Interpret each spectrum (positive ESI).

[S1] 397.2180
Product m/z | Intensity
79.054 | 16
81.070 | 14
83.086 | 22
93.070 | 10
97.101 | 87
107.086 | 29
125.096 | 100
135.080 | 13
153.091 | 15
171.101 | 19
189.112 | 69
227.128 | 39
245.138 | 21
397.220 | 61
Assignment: Best ion formula, uncertain: C19H34NaO7+. This ion alone may not settle the call. (p = 0.50). Retention 259 s.

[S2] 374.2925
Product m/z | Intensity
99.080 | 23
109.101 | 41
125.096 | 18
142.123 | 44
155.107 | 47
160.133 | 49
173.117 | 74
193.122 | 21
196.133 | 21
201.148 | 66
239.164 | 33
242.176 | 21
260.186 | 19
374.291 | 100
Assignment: Best ion formula, uncertain: C20H40NO5+. (p = 0.79). Retention 259 s.

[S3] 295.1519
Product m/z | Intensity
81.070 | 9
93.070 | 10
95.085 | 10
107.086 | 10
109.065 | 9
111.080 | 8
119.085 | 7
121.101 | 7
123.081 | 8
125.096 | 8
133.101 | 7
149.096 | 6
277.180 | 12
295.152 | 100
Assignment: Composition C14H24NaO5+; not identified further. This ion alone may not settle the call. (p = 0.94). Retention 260 s.

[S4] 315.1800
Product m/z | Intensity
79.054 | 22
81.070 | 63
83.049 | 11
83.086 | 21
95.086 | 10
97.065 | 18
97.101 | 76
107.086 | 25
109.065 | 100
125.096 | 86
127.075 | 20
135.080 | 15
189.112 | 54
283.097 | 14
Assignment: Ion C16H27O6+, likely [M+H]+ of C16H26O6; structure open. (p = 0.83). Retention 260 s.

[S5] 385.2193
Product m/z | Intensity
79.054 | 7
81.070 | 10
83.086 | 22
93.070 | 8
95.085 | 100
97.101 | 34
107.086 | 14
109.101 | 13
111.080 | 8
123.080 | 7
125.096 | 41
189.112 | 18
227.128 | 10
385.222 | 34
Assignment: Tentative formulas, best first: C18H34NaO7+ (100% of fragment height). Fragments with one fitting formula: 111.080 C7H11O+, 109.101 C8H13+, 107.086 C8H11+, 97.101 C7H13+, 95.085 C7H11+, 93.070 C7H9+, 83.086 C6H11+, 81.070 C6H9+. Retention 260 s.

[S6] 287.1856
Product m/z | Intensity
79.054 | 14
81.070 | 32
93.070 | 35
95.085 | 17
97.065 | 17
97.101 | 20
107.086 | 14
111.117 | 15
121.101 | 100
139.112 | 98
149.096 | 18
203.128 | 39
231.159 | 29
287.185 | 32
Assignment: Ion C15H27O5+, likely [M+H]+ of C15H26O5; structure open. (p = 0.85). Retention 261 s.

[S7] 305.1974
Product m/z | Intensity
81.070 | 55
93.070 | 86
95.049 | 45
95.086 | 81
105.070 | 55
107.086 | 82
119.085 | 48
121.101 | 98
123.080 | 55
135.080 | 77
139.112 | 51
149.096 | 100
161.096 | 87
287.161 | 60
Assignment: Best ion formula, uncertain: C15H29O6+. This ion alone may not settle the call. (p = 0.57). Retention 262 s.

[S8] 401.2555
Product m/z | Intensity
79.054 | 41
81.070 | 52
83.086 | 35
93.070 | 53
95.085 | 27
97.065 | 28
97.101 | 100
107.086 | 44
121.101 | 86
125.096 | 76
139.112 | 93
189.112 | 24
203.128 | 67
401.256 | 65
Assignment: Tentative formulas, best first: C20H38N2O4P+ (97% of fragment height). Fragments with one fitting formula: 107.086 C8H11+, 97.101 C7H13+, 97.065 C6H9O+, 95.085 C7H11+, 93.070 C7H9+, 83.086 C6H11+, 81.070 C6H9+, 79.054 C6H7+. Retention 263 s.

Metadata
Source given for the study: Homo sapiens
Instrument: Q Exactive
Material: surface swab
Extract: ethanol
Setting: house
Study: Homechem LCMS data
